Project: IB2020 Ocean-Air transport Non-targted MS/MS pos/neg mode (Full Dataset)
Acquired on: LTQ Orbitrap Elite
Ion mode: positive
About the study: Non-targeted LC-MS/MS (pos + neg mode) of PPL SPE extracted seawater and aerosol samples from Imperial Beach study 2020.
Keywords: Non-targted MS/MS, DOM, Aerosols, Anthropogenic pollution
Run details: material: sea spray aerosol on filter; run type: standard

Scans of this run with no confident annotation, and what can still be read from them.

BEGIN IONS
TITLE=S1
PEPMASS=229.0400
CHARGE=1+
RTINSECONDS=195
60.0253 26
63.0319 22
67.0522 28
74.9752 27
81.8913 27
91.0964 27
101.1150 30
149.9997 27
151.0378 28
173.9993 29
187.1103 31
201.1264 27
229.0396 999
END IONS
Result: Composition C10H10N2NaOS+; not identified further. This ion alone may not settle the call.

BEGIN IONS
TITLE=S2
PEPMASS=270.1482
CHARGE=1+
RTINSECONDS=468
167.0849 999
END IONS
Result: Best ion formula, uncertain: C17H20NO2+. (p = 0.86).
Annotated peaks: 167.0849 = C13H11+

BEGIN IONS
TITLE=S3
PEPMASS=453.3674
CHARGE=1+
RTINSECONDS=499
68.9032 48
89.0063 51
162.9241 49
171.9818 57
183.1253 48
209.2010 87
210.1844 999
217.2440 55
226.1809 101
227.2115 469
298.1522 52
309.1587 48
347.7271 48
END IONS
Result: Best ion formula, uncertain: C26H49N2O4+. (p = 0.85).
Annotated peaks: 209.2010 = C13H25N2+; 210.1844 = C13H24NO+; 227.2115 = C13H27N2O+
